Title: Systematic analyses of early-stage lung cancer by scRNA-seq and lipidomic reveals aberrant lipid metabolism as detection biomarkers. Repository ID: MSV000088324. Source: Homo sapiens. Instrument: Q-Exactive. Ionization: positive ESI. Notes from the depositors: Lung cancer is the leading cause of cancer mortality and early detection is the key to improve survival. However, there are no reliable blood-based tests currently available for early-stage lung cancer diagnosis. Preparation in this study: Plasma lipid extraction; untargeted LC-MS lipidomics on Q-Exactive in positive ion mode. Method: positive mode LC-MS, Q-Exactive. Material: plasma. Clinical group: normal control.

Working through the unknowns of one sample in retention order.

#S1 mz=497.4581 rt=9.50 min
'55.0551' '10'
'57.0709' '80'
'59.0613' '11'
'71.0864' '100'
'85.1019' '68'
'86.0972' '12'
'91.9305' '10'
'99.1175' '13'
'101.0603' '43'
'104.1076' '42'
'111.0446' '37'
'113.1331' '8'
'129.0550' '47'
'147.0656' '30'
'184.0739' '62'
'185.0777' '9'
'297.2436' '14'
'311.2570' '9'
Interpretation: Low-mass fragments fit 113.1331 C8H17+, 104.1076 C5H14NO+, 99.1175 C7H15+, 86.0972 C5H12N+, 85.1019 C6H13+, 71.0864 C5H11+, 59.0613 C2H7N2+, 57.0709 C4H9+, 55.0551 C4H7+. Often a marker: 104.1076 (choline); isomers are possible.

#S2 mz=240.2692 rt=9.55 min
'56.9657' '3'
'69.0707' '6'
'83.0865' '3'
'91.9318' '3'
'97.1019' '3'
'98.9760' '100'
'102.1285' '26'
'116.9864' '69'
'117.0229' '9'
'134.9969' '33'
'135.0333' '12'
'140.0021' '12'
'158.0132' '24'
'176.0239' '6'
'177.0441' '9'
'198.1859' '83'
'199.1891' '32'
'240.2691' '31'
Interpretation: The ion is C16H34N+. A better scan would help confirm this. Much of the strong signal is not assigned to this ion.

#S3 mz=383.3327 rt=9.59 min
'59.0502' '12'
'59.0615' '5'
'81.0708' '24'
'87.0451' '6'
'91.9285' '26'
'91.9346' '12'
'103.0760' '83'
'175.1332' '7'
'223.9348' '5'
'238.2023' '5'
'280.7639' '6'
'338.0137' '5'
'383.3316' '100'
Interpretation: Low-mass fragments fit 87.0451 C4H7O2+, 81.0708 C6H9+, 59.0615 C2H7N2+, 59.0502 C3H7O+.

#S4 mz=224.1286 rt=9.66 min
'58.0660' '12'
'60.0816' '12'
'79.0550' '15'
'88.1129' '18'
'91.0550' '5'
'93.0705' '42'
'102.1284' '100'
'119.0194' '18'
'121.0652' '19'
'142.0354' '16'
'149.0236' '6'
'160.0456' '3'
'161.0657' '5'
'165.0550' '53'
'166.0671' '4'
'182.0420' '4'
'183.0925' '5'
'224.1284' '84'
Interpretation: The ion is C12H18NO3+.
Annotated peaks: 224.1284 = C12H18NO3+ precursor; 165.0550 = C9H9O3+ loss of C3H9N; 121.0652 = C8H9O+; 93.0705 = C7H9+; 91.0550 = C7H7+; 88.1129 = C5H14N+; 79.0550 = C6H7+; 60.0816 = C3H10N+; 58.0660 = C3H8N+

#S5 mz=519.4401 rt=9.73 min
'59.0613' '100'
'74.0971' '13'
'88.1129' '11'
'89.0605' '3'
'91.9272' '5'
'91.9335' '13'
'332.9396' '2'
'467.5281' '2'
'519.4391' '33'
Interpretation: The ion is C31H60NaO4+. This ion alone may not settle the call. Much of the strong signal is not assigned to this ion.

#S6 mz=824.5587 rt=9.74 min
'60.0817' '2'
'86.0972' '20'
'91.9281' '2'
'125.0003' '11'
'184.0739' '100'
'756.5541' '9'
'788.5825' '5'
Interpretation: Probably PC 36:2, C44H84NO8P, as [M+K]+. This ion alone may not settle the call.
Annotated peaks: 86.0972 = C5H12N+

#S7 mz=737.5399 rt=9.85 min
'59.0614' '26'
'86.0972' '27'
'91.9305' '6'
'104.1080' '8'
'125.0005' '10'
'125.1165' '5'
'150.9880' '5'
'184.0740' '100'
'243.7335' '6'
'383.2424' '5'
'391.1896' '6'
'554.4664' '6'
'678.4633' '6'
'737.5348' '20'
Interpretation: Low-mass fragments fit 104.1080 C5H14NO+, 86.0972 C5H12N+, 59.0614 C2H7N2+.

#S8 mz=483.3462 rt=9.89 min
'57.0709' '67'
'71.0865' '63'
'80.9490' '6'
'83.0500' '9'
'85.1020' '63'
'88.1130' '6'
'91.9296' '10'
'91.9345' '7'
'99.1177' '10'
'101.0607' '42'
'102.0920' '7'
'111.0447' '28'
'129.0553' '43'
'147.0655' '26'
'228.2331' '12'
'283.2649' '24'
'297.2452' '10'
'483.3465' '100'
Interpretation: Tentatively 2-O-(8-methylnonyl) 1-O-undecyl benzene-1,2-dicarboxylate, CCCCCCCCCCCOC(=O)c1ccccc1C(=O)OCCCCCCCC(C)C or a related isomer (C29H48O4, [M+Na]+). This ion alone may not settle the call.
Annotated peaks: 483.3465 = C29H48NaO4+ precursor; 297.2452 = C18H33O3+; 283.2649 = C18H35O2+; 147.0655 = C6H11O4+; 129.0553 = C6H9O3+; 111.0447 = C6H7O2+; 101.0607 = C5H9O2+; 99.1177 = C7H15+; 85.1020 = C6H13+; 83.0500 = C5H7O+; 71.0865 = C5H11+; 57.0709 = C4H9+

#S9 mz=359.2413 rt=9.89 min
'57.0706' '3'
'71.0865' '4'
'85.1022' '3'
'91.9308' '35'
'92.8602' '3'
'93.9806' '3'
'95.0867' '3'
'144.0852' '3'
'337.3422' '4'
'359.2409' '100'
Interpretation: The ion is C17H36NaO6+. This ion alone may not settle the call.

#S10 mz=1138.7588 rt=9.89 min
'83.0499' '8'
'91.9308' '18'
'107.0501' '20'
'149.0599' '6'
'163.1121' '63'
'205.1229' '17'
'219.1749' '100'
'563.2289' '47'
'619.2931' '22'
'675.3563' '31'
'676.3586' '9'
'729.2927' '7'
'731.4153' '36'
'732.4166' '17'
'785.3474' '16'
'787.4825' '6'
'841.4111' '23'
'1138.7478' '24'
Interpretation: Best ion formula, uncertain: C69H104NO12+.
Annotated peaks: 787.4825 = C48H67O9+; 731.4153 = C44H59O9+; 729.2927 = C41H45O12+; 675.3563 = C40H51O9+; 219.1749 = C15H23O+; 205.1229 = C13H17O2+; 163.1121 = C11H15O+; 149.0599 = C9H9O2+; 107.0501 = C7H7O+; 83.0499 = C5H7O+
Structure candidates for C69H100O12 [M+NH4]+, most likely first: 23% CC(C)(C)c1cc(CCC(=O)OCC(COC(=O)CCc2cc(C(C)(C)C)c(O)c(C(C)(C)C)c2)(COC(=O)CCc2cc(C(C)(C)C)c(O)c(C(C)(C)C)c2)COC(=O)CCc2cc(C(C)(C)C)c(O)c(C(C)(C)C)c2)ccc1O; 8% CC(C)(C)c1cc(CCC(=O)OC(OC(=O)CCc2cc(C(C)(C)C)c(O)c(C(C)(C)C)c2)(OC(=O)CCc2cc(C(C)(C)C)c(O)c(C(C)(C)C)c2)OC(=O)CCc2cc(C(C)(C)C)c(O)c(C(C)(C)C)c2)cc(C(C)(C)C)c1O; 69% something else

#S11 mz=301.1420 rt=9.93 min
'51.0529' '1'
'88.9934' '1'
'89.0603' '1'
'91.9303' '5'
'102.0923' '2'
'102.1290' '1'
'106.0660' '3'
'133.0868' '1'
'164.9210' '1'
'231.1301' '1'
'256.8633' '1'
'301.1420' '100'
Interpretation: Low-mass fragments fit 106.0660 C7H8N+, 102.1290 C6H16N+, 89.0603 C4H9O2+. Often a marker: 89.0603 (polyethylene glycol unit); isomers are possible.

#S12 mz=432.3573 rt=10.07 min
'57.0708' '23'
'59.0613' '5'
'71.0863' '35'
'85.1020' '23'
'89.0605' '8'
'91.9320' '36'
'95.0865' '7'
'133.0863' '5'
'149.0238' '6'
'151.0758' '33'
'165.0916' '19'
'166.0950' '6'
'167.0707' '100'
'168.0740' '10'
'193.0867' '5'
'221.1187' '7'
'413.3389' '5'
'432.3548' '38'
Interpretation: Best ion formula, uncertain: C28H47O3+. What was isolated is the M+1 isotope of that ion.

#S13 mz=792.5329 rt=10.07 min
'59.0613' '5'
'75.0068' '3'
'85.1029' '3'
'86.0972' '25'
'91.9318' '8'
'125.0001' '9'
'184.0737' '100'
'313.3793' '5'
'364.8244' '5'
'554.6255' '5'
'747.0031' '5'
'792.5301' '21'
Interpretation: Low-mass fragments fit 86.0972 C5H12N+, 59.0613 C2H7N2+.

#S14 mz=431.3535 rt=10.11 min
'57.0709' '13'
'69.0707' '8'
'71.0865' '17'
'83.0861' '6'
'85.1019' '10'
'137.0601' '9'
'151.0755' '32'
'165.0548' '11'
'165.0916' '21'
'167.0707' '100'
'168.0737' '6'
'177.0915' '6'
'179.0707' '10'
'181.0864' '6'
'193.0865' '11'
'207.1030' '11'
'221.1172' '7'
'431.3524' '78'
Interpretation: C28H47O3+; most likely C28H46O3 as [M+H]+. No structure assigned.
Annotated peaks: 431.3524 = C28H47O3+ precursor; 221.1172 = C13H17O3+; 207.1030 = C12H15O3+; 193.0865 = C11H13O3+; 181.0864 = C10H13O3+; 179.0707 = C10H11O3+; 177.0915 = C11H13O2+; 167.0707 = C9H11O3+; 165.0916 = C10H13O2+; 165.0548 = C9H9O3+; 151.0755 = C9H11O2+; 137.0601 = C8H9O2+; 85.1019 = C6H13+; 83.0861 = C6H11+; 71.0865 = C5H11+; 69.0707 = C5H9+; 57.0709 = C4H9+
Structure candidates for C28H46O3 [M+H]+, most likely first: 25% CC(=CCC1=C(O)C(C)=C(C)C(=O)C1=O)CCCC(C)CCCC(C)CCCC(C)C; 19% CC1=C(C)C2=C(CCC(C)(CCCC(C)CCCC(C)CCCC(C)C)O2)C(=O)C1=O; 3% 2-hexadecyl-2,7,8-trimethyl-3,4-dihydrochromene-5,6-dione, CCCCCCCCCCCCCCCCC1(C)CCC2=C(O1)C(C)=C(C)C(=O)C2=O; 53% something else

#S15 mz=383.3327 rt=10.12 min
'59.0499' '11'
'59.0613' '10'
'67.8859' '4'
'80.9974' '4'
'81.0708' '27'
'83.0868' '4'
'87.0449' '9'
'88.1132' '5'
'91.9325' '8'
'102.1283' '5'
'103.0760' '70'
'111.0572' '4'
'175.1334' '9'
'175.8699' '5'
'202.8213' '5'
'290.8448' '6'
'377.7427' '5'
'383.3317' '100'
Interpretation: Low-mass fragments fit 111.0572 C5H7N2O+, 102.1283 C6H16N+, 88.1132 C5H14N+, 87.0449 C4H7O2+, 83.0868 C6H11+, 81.0708 C6H9+, 59.0613 C2H7N2+, 59.0499 C3H7O+.
